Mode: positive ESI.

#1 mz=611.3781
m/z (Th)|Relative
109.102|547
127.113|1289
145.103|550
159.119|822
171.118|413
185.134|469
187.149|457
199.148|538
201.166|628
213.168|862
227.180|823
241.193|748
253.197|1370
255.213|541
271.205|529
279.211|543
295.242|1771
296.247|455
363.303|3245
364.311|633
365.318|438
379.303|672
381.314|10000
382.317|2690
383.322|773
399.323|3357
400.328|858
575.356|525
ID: Tentative composition C33H55O10+. A better scan would help confirm this. Retention 325 s.

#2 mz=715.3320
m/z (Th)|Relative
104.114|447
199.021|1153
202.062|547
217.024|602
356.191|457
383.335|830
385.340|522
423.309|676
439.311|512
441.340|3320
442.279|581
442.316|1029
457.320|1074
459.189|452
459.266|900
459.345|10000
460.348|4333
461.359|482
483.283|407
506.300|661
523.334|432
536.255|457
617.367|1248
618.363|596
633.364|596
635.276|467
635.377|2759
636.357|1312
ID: Precursor loses SO3 to 635.377. Tentative composition C33H56NaO13S+. Retention 303 s.

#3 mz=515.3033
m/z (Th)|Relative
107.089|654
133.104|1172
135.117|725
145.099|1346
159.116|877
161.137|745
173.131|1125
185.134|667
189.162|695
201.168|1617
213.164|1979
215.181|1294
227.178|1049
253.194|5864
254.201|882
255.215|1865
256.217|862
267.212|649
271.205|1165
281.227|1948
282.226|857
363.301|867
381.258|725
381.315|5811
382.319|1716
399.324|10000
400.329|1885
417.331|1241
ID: Ion formula C27H47O7S+; adduct and structure open. Likely class: Steroids and steroid derivatives. Retention 286 s.

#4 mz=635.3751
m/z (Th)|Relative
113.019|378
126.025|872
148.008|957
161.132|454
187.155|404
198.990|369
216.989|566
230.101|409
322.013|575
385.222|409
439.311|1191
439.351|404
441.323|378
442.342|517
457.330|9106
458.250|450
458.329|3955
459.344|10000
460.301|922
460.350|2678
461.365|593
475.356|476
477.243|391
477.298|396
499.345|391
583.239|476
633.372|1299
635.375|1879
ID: Precursor loses C6H8O6 to 459.344. C33H56NaO10+; most likely C33H56O10 as [M+Na]+. No structure assigned. Likely class: Steroids and steroid derivatives. A better scan would help confirm this. Retention 316 s.
Possible structures for C33H56O10 [M+Na]+ (probability): cholestane-3,7,12,25-tetrol-3-glucuronide, CC(CCCC(C)(C)O)C1CCC2C3C(O)CC4CC(OC5OC(C(=O)O)C(O)C(O)C5O)CCC4(C)C3CC(O)C12C (0.14); CC(C)CC(CC(C)C1CCC2C3C(O)CC4CC(O)CCC4(C)C3CC(O)C12C)OC1OC(C(=O)O)C(O)C(O)C1O (0.03); not listed (0.83)

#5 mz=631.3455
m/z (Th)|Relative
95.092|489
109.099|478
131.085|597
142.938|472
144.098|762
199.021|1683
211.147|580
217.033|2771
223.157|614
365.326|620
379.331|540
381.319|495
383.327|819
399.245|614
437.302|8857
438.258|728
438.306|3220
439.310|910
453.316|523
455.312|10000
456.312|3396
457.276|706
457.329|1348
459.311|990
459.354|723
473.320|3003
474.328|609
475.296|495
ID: Precursor loses C6H8O6 to 455.312. C33H52NaO10+; most likely C33H52O10 as [M+Na]+. No structure assigned. Retention 323 s.

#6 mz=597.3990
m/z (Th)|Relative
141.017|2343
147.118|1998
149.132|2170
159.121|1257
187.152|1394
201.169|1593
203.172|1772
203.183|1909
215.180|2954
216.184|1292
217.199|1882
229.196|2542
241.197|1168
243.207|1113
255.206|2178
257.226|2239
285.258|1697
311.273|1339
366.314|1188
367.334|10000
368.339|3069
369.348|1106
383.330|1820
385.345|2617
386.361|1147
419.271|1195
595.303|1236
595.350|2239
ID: C33H57O9+; most likely C33H56O9 as [M+H]+. No structure assigned. Likely class: Steroids and steroid derivatives. Retention 341 s.

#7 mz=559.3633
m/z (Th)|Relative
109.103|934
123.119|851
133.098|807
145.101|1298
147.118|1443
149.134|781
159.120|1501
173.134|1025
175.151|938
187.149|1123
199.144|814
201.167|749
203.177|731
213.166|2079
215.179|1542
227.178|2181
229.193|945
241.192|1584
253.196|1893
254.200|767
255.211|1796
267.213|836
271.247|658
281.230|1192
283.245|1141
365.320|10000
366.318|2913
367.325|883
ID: Tentative composition C33H51O7+. Retention 376 s.

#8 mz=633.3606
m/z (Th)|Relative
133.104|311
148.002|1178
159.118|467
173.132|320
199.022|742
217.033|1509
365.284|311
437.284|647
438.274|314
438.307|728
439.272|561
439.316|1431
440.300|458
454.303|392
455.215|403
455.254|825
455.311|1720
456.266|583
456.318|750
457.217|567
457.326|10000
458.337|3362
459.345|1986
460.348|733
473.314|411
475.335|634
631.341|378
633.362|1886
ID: Precursor loses C6H8O6 to 457.326. Tentative composition C35H53O10+. A better scan would help confirm this. Some main peaks are unassigned, so the spectrum may be mixed. Retention 310 s.

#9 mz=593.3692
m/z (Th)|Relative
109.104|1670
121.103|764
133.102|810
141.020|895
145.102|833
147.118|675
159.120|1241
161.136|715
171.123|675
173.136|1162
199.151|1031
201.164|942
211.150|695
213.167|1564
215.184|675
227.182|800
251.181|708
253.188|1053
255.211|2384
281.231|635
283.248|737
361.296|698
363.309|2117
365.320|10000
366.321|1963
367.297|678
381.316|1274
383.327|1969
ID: Tentative composition C33H53O9+. Retention 313 s.

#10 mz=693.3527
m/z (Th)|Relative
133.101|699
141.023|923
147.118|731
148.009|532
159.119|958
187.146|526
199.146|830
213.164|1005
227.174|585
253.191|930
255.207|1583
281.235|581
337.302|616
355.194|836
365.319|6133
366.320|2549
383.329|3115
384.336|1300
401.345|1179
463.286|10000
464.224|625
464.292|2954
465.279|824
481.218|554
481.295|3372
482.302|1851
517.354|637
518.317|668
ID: C33H57O13S+; most likely C33H56O13S as [M+H]+. No structure assigned. Likely class: Steroids and steroid derivatives. A better scan would help confirm this. Retention 301 s.

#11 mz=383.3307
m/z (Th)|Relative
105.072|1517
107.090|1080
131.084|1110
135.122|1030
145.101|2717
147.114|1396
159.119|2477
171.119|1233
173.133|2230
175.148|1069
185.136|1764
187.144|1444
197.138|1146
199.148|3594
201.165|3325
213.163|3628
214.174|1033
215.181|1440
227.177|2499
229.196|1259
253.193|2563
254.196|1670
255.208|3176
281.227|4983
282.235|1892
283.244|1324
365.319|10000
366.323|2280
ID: Precursor loses H2O to 365.319. C27H43O+; most likely C27H46O3 as [M+H-2H2O]+. No structure assigned. Likely class: Steroids and steroid derivatives. Retention 325 s.
Possible structures for C27H46O3 [M+H-2H2O]+ (probability): CC(C)=CCCC(C)C1CCC2C3C(O)CC4CC(O)CCC4(C)C3CC(O)C12C (0.11); not listed (0.89)

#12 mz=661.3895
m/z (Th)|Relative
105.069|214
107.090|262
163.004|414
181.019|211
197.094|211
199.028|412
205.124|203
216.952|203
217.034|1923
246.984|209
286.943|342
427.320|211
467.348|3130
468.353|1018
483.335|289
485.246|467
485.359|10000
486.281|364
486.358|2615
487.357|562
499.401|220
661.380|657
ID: Precursor loses C6H8O6 to 485.359. Ranked ion formulas (unconfirmed): C30H62O13P+, score 0.38. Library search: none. Retention 380 s.

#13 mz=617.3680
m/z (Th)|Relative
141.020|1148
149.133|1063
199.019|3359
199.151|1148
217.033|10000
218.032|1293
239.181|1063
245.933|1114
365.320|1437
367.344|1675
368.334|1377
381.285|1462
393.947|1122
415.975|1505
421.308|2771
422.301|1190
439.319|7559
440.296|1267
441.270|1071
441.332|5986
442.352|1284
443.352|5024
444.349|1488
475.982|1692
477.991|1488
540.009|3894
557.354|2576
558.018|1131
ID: C33H54NaO9+; most likely C33H54O9 as [M+Na]+. No structure assigned. Likely class: Steroids and steroid derivatives. A better scan would help confirm this. Retention 330 s.

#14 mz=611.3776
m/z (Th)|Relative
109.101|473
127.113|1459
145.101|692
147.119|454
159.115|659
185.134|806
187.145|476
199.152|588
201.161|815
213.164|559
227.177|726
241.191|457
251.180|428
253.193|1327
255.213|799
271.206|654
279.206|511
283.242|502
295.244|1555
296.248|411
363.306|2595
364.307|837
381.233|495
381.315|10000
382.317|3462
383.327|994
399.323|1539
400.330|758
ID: Tentative composition C33H55O10+. A better scan would help confirm this. Retention 327 s.

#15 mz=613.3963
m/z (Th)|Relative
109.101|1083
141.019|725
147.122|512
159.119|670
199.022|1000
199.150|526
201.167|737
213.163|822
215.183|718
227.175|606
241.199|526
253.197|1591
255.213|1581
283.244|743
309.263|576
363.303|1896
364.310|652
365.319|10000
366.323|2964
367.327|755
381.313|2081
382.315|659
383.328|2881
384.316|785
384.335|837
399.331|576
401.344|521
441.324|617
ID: Tentative composition C33H57O10+. A better scan would help confirm this. Some main peaks are unassigned, so the spectrum may be mixed. Retention 315 s.

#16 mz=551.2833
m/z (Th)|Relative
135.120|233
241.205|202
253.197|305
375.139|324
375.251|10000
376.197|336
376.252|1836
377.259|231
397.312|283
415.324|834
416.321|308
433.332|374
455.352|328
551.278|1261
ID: Precursor loses C6H8O6 to 375.251. Tentative composition C29H43O10+. Retention 343 s.

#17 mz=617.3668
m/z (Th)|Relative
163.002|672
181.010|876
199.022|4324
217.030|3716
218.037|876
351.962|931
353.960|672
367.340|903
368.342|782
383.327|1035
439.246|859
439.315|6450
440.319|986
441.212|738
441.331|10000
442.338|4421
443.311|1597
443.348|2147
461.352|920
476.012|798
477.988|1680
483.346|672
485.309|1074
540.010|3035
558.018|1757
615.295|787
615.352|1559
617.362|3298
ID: Tentative composition C33H54NaO9+. A better scan would help confirm this. Retention 338 s.

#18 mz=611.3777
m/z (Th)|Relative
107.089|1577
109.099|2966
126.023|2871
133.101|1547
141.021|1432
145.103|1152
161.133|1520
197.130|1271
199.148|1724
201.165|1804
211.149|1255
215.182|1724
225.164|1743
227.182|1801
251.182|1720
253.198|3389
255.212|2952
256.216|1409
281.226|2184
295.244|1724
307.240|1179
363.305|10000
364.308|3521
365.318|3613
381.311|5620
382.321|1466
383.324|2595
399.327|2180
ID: Tentative composition C33H55O10+. Another ion of the same compound would help confirm this. Retention 310 s.

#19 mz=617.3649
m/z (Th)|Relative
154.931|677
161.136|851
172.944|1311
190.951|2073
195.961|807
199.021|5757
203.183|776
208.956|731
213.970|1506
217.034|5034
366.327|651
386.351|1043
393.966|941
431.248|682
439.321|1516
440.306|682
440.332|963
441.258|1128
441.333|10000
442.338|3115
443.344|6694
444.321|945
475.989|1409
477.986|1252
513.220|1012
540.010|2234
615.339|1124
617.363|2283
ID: Precursor loses C6H8O6 to 441.333. Tentative composition C33H54NaO9+. Likely class: Steroids and steroid derivatives. Retention 324 s.

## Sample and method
Source given for the study: animalia
Acquired on: maXis
Preparation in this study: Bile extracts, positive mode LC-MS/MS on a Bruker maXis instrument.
Sample metadata: method: positive mode LC-MS/MS, maXis; material: bile
Study: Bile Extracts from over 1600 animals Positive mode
